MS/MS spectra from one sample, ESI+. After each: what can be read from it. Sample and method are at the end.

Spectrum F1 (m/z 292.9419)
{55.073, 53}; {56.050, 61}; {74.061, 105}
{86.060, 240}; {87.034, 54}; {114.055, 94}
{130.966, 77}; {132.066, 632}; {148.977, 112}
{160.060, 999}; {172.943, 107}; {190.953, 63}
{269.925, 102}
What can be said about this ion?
Fragments with one fitting formula: 86.060 C4H8NO+, 74.061 C3H8NO+, 56.050 C3H6N+. No confident formula. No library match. Retention 51 s.

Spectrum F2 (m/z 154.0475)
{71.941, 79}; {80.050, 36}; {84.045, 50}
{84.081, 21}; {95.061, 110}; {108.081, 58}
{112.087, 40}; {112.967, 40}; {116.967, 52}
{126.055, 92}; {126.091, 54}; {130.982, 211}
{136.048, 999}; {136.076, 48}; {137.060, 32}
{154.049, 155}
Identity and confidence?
Ion formula probably C5H9NNaO3+. This ion alone may not settle the call. Much of the strong signal is not assigned to this ion. Retention 29 s.

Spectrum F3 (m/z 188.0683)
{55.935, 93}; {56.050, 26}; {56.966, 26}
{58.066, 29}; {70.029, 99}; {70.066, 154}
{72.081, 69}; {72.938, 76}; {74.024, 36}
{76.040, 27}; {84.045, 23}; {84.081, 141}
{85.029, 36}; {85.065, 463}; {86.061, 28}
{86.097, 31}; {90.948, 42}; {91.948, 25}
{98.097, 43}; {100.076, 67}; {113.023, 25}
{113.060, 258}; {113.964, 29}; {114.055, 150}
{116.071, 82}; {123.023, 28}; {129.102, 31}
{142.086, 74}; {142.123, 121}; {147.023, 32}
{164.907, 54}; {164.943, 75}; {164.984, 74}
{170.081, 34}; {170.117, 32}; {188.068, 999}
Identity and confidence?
Ion formula probably C9H11NNaO2+. This ion alone may not settle the call. Retention 42 s.
Peak assignments: 188.068 = precursor; 116.071 = C5H10NO2+ (C4HNa lost); 114.055 = C5H8NO2+ (C4H3Na lost); 113.060 = C6H9O2+ (C3H2NNa lost); 100.076 = C5H10NO+ (C4HNaO lost); 86.061 = C4H8NO+; 85.065 = C5H9O+; 85.029 = C4H5O2+; 84.081 = C5H10N+; 84.045 = C4H6NO+; 76.040 = C2H6NO2+; 74.024 = C2H4NO2+; 70.066 = C4H8N+; 70.029 = C3H4NO+; 58.066 = C3H8N+; 56.050 = C3H6N+

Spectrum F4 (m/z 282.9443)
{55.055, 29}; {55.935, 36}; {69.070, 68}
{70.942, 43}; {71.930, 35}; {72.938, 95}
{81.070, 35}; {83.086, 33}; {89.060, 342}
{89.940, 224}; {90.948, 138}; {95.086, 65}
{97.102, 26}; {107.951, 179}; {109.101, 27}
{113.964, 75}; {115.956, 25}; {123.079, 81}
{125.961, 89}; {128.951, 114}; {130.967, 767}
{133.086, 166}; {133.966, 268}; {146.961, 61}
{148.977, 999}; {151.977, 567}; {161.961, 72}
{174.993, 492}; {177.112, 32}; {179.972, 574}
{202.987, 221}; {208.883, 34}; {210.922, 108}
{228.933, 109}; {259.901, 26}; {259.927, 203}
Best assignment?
Reads as inorganic or metal-containing ion. Retention 56 s.

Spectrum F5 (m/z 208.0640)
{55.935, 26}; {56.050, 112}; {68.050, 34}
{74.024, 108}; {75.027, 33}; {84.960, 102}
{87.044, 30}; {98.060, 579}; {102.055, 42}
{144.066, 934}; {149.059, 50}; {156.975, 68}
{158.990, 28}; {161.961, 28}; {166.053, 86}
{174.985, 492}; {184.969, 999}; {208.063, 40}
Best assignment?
Ion formula probably C7H14NO4S+. Retention 89 s.
Peak assignments: 208.063 = precursor; 166.053 = C5H12NO3S+ (C2H2O lost); 144.066 = C6H10NO3+ (CH4OS lost); 102.055 = C4H8NO2+; 98.060 = C5H8NO+; 74.024 = C2H4NO2+; 56.050 = C3H6N+

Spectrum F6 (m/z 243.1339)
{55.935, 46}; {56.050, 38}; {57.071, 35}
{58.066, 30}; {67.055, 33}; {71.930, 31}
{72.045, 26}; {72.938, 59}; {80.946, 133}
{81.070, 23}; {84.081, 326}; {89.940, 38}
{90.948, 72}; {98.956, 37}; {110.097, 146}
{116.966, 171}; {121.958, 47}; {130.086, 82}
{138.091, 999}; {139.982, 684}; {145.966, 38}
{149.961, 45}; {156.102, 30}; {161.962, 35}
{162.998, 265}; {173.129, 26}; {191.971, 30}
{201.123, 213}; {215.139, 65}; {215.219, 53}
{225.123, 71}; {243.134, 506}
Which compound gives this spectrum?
Likely formula C11H18N2O4 ([M+H]+, ion C11H19N2O4+). Retention 68 s.
Chance of each structure for C11H18N2O4 [M+H]+: 23% Naepl, CC(=O)NC(CCCCNC=CC=O)C(=O)O; 77% none of these
Peak assignments: 243.134 = precursor; 225.123 = C11H17N2O3+ (H2O lost); 215.139 = C10H19N2O3+ (CO lost); 201.123 = C9H17N2O3+ (C2H2O lost); 138.091 = C8H12NO+; 130.086 = C6H12NO2+; 110.097 = C7H12N+; 84.081 = C5H10N+

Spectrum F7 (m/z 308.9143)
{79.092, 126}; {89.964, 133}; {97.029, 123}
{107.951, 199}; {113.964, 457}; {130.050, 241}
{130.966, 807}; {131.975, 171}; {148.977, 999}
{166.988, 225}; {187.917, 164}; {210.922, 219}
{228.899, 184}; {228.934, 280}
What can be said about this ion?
Reads as inorganic or metal-containing ion. Retention 69 s.

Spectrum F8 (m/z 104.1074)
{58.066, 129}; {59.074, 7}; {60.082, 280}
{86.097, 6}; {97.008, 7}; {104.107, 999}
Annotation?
[M]+ of C5H14NO; a weak lead is Choline, C[N+](C)(C)CCO or something close to it. Retention 50 s.
Chance of each structure for C5H14NO [M]+: 47% Choline, C[N+](C)(C)CCO; 53% none of these
Peak assignments: 104.107 = precursor; 60.082 = C3H10N+ (C2H4O lost); 58.066 = C3H8N+ (C2H6O lost)

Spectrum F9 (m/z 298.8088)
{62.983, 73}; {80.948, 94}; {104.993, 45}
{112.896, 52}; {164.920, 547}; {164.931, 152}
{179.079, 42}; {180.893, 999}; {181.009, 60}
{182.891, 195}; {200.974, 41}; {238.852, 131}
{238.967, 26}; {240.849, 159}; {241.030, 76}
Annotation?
Reads as inorganic or metal-containing ion. Retention 23 s.

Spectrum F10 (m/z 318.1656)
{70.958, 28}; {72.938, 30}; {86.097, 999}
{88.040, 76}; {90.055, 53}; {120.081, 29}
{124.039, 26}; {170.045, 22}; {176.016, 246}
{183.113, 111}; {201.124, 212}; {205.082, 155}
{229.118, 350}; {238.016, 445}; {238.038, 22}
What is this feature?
[M+H]+ of C13H23N3O6; a weak lead is Ile-Asp-Ala, CCC(C)C(N)C(=O)NC(CC(=O)O)C(=O)NC(C)C(=O)O or something close to it. Retention 48 s.
Chance of each structure for C13H23N3O6 [M+H]+: 43% Ile-Asp-Ala, CCC(C)C(N)C(=O)NC(CC(=O)O)C(=O)NC(C)C(=O)O; 9% Leu-Asp-Ala, CC(C)CC(N)C(=O)NC(CC(=O)O)C(=O)NC(C)C(=O)O; 48% none of these
Peak assignments: 229.118 = C10H17N2O4+ (C3H7NO2 lost); 205.082 = C7H13N2O5+; 201.124 = C9H17N2O3+; 183.113 = C9H15N2O2+; 90.055 = C3H8NO2+; 88.040 = C3H6NO2+; 86.097 = C5H12N+

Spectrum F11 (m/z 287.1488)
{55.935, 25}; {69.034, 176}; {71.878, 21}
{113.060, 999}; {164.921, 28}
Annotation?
Likely formula C14H22O6 ([M+H]+, ion C14H23O6+). Retention 53 s.
Chance of each structure for C14H22O6 [M+H]+: 49% C=C(C)C(=O)OCCOCCOCCOC(=O)C(=C)C; 3% C=C(C)C(=O)OC(C)OCCOC(C)OC(=O)C(=C)C; 48% none of these
Peak assignments: 113.060 = C6H9O2+; 69.034 = C4H5O+

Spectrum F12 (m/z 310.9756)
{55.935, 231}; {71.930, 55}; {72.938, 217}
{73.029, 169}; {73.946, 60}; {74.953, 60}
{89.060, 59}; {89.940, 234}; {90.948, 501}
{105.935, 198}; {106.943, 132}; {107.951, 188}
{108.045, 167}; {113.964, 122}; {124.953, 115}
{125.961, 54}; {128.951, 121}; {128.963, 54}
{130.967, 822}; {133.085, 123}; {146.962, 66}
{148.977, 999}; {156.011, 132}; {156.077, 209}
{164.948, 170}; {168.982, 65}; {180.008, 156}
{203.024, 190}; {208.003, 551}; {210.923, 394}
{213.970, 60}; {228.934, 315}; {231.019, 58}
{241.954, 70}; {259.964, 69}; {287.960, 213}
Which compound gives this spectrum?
Reads as inorganic or metal-containing ion. Retention 65 s.

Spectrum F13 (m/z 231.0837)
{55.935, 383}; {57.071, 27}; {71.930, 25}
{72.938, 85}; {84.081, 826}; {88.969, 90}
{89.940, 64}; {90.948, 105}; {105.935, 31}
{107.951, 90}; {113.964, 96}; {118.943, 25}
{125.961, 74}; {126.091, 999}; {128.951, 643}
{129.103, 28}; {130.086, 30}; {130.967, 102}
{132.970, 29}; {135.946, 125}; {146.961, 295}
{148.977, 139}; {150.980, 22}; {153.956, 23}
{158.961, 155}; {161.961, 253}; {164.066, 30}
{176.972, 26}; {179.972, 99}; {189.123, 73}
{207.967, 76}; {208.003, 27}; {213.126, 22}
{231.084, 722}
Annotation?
Fragments with one fitting formula: 126.091 C7H12NO+. No confident formula. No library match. Retention 52 s.

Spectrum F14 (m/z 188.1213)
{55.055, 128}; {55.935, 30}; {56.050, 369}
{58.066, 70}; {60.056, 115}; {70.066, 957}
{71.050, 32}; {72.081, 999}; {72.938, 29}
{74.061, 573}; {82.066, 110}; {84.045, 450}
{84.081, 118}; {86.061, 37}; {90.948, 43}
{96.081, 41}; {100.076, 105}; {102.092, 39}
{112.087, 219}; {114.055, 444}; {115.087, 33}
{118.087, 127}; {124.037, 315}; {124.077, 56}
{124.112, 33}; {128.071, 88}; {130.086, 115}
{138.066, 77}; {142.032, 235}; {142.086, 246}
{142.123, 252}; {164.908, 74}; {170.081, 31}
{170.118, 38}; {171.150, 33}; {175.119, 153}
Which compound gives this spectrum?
Fragments with one fitting formula: 112.087 C5H10N3+, 84.081 C5H10N+, 82.066 C5H8N+, 72.081 C4H10N+, 70.066 C4H8N+, 58.066 C3H8N+, 56.050 C3H6N+, 55.055 C4H7+. Possible markers: 70.066 (proline immonium). No confident formula. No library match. Retention 28 s.

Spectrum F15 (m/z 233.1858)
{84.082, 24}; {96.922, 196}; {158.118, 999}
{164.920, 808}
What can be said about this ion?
Ion formula probably C11H25N2O3+. Much of the strong signal is not assigned to this ion. Retention 23 s.

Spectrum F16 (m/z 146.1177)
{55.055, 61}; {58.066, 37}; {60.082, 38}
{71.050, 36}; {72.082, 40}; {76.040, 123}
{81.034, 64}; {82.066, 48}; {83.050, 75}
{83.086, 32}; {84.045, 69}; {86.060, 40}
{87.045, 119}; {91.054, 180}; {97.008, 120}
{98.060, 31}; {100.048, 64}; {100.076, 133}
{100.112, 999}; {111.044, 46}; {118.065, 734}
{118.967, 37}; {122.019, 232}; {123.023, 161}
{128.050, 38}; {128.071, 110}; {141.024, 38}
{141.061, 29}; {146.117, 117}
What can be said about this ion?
Composition C7H16NO2+; not identified further. Retention 59 s.

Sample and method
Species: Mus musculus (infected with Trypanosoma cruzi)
Mass spectrometer: Q Exactive
Latitude and longitude as deposited: 35.19 N, 97.44 W
Method: polar C18, positive mode, Q Exactive
Treatment: vehicle
Material: blood plasma
Extract: methanol (100%)
Health: acute Chagas disease
Title: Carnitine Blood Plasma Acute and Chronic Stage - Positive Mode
